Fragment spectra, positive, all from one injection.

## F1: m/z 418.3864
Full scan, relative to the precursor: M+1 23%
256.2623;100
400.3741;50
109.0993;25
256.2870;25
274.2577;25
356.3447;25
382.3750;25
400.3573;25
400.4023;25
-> Candidate ion formulas, none certain: C24H52NO4+ (42% of fragment height). The first would be C24H51NO4 as [M+H]+. If C24H52NO4+: main product ions: 400.3741 C24H50NO3+, 256.2623 C16H34NO+. Losses from the precursor: H2O to 400.3741. RT 89 s.

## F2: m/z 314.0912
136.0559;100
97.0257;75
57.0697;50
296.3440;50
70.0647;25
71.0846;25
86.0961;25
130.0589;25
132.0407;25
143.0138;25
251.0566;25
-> [M+H]+ of C11H15N5O4S; best candidate, uncertain: 5'-Deoxy-5'-(methylsulfinyl)adenosine, C[S+]([O-])CC1OC(n2cnc3c(N)ncnc32)C(O)C1O. The spectrum may be mixed. RT 89 s.
Annotated peaks: 57.0697 C4H9+; 70.0647 C4H8N+; 71.0846 C5H11+; 86.0961 C5H12N+; 132.0407 C3H6N3O3+
Structure candidates for C11H15N5O4S [M+H]+, most likely first: 5'-Deoxy-5'-(methylsulfinyl)adenosine, C[S+]([O-])CC1OC(n2cnc3c(N)ncnc32)C(O)C1O, p=0.51; something else, p=0.49

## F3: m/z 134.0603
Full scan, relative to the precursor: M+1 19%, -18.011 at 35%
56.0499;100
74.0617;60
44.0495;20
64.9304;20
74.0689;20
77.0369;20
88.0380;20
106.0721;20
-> The ion is C8H8NO+. This scan alone may not settle the call. Much of the strong signal is not assigned to this ion. RT 90 s.

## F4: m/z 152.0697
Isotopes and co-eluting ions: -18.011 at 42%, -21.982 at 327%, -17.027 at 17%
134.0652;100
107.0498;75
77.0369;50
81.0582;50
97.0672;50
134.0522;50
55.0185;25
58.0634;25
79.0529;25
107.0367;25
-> C8H10NO2+; most likely C8H9NO2 as [M+H]+. No structure assigned. Much of the strong signal is not assigned to this ion. RT 90 s.

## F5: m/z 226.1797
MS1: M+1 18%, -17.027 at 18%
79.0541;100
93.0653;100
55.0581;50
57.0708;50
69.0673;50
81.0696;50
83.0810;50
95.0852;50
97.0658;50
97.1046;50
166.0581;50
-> The ion is C13H24NO2+. RT 90 s.

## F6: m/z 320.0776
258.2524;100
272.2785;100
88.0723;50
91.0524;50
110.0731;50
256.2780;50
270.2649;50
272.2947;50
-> The ion is C11H15N5NaO3S+. Another ion of the same compound would help confirm this. The spectrum may be mixed. RT 90 s.

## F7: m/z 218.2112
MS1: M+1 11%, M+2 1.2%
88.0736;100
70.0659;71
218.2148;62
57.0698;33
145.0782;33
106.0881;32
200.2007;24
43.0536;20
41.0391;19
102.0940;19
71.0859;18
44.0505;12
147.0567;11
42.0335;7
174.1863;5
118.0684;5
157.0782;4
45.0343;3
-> Losses from the precursor: H2O to 200.2007. Fragments with one fitting formula: 71.0859 C5H11+, 57.0698 C4H9+, 44.0505 C2H6N+, 43.0536 C3H7+. RT 91 s.

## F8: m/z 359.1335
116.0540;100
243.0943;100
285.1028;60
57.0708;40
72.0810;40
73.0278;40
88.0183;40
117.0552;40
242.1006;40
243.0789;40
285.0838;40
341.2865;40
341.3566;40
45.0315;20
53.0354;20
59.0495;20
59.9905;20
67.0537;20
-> Fragments with one fitting formula: 73.0278 C3H5O2+, 72.0810 C4H10N+, 59.0495 C3H7O+, 57.0708 C4H9+. RT 91 s.

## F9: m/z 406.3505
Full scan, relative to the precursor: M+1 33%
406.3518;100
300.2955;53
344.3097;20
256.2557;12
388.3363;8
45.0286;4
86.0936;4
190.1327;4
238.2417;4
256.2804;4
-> Ion formula probably C22H48NO5+. This scan alone may not settle the call. RT 91 s.

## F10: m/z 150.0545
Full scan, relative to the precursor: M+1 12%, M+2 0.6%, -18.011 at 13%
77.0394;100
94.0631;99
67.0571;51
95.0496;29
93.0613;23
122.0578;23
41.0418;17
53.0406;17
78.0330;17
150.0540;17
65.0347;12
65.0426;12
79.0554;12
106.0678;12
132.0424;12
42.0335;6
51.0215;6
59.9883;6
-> The ion is C8H8NO2+. This scan alone may not settle the call. Much of the strong signal is not assigned to this ion. RT 91 s.

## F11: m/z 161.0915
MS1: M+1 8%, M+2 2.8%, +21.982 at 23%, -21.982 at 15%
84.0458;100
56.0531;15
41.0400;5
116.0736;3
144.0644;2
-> The ion is C6H13N2O3+. Another ion of the same compound would help confirm this. RT 93 s.

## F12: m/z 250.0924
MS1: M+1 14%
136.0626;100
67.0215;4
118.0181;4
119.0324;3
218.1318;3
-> C10H12N5O3+; most likely C10H11N5O3 as [M+H]+. No structure assigned. This scan alone may not settle the call. RT 93 s.
Structure candidates for C10H11N5O3 [M+H]+, most likely first: Nc1ncnc2c1ncn2C1OC(CO)C=C1O, p=0.09; Nc1ncnc2c1ncn2C1C=C(O)C(CO)O1 (in silico), p=0.05; Nc1ncnc2c1ncn2C1OC(CO)C2OC21, p=0.03; something else, p=0.83

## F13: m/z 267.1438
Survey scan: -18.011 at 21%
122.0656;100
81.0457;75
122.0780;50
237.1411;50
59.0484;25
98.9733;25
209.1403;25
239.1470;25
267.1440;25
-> Ion formula probably C12H19N4O3+. This scan alone may not settle the call. Much of the strong signal is not assigned to this ion. RT 93 s.

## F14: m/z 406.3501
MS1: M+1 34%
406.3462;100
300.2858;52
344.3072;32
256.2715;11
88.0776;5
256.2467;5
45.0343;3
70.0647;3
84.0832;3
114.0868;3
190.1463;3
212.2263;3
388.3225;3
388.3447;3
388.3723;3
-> Fragments with one fitting formula: 70.0647 C4H8N+, 45.0343 C2H5O+. RT 93 s.

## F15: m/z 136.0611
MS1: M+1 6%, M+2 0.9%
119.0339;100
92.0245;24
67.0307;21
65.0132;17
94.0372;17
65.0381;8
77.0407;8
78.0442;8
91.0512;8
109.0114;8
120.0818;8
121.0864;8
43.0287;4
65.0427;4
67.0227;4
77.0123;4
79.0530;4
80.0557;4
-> The ion is C5H6N5+. This scan alone may not settle the call. RT 93 s.
Annotated peaks: 65.0132 C3HN2+ (loss of C2H5N3); 77.0123 C4HN2+ (loss of CH5N3); 92.0245 C4H2N3+ (loss of CH4N2); 119.0339 C5H3N4+ (loss of NH3)

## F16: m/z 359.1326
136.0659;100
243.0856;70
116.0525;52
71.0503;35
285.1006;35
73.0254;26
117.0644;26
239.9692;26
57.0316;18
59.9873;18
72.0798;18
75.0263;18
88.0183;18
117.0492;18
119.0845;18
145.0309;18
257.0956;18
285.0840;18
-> Fragments with one fitting formula: 117.0644 C4H9N2O2+, 72.0798 C4H10N+, 71.0503 C4H7O+. RT 94 s.

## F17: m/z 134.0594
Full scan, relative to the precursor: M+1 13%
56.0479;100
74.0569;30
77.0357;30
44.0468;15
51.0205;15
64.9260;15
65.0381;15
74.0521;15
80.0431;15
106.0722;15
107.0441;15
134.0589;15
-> The ion is C8H8NO+. This scan alone may not settle the call. Much of the strong signal is not assigned to this ion. RT 94 s.

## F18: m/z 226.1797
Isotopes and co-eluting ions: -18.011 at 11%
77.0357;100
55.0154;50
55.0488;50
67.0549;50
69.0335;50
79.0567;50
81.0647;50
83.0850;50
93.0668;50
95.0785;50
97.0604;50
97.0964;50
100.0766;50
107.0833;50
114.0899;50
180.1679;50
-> Ion formula probably C13H24NO2+. This scan alone may not settle the call. Much of the strong signal is not assigned to this ion. RT 94 s.

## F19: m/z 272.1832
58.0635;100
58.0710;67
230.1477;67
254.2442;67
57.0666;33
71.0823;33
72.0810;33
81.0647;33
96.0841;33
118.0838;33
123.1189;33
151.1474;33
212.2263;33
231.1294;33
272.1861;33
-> Ion formula probably C14H26NO4+. This scan alone may not settle the call. Much of the strong signal is not assigned to this ion. The spectrum may be mixed. RT 94 s.

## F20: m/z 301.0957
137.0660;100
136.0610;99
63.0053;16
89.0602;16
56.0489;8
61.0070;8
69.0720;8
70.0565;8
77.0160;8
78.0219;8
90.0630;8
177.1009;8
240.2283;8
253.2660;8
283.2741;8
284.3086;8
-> Candidate ion formulas, none certain: C11H17N4O4S+ (61% of fragment height). Fragments with one fitting formula: 89.0602 C4H9O2+, 56.0489 C3H6N+. Possible markers: 89.0602 (polyethylene glycol unit). The spectrum may be mixed. RT 94 s.

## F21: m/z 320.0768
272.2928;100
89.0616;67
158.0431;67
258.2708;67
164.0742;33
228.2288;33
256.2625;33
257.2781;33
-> The ion is C11H15N5NaO3S+. Another ion of the same compound would help confirm this. Much of the strong signal is not assigned to this ion. The spectrum may be mixed. RT 94 s.

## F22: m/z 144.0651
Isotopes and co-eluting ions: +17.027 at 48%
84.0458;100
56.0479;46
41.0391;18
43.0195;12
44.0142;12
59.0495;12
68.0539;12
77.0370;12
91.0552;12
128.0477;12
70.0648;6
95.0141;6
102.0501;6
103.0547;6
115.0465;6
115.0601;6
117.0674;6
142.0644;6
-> C6H10NO3+; most likely C6H9NO3 as [M+H]+. No structure assigned. RT 95 s.

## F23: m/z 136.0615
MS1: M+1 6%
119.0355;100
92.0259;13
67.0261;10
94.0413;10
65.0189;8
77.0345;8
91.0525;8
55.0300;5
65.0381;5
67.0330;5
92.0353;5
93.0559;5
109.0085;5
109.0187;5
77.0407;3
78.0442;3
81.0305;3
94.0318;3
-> The ion is C5H6N5+. Likely class: Imidazopyrimidines. This scan alone may not settle the call. RT 95 s.
Annotated peaks: 55.0300 C2H3N2+ (loss of C3H3N3); 119.0355 C5H3N4+ (loss of NH3)

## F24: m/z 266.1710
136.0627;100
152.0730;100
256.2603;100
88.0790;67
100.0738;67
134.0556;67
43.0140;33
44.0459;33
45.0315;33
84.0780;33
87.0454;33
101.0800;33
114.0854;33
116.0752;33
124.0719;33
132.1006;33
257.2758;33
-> Ion formula probably C13H25NNaO3+. Another ion of the same compound would help confirm this. Much of the strong signal is not assigned to this ion. The spectrum may be mixed. RT 96 s.

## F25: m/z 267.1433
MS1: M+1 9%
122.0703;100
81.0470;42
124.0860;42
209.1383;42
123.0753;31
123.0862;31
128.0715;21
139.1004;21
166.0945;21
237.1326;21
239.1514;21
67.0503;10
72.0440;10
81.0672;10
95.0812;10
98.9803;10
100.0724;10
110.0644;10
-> Ion formula probably C12H19N4O3+. This scan alone may not settle the call. RT 96 s.
Annotated peaks: 72.0440 C3H6NO+; 122.0703 C6H8N3+; 124.0860 C6H10N3+; 128.0715 C6H10NO2+; 209.1383 C10H17N4O+ (loss of C2H2O2); 237.1326 C11H17N4O2+ (loss of CH2O); 239.1514 C11H19N4O2+ (loss of CO)

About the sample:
Organism: Homo sapiens
MS platform: ABI Sciex 6600 TripleTOF
Sample metadata: material: Cultured cells; strain: PLC/PRF/5 (PLC) hepatocellular carcinoma cell line; genotype: wild type; chromatography: HILIC; ACQUITY UPLC BEH Amide (100 x 2.1mm,1.7um)
Dataset: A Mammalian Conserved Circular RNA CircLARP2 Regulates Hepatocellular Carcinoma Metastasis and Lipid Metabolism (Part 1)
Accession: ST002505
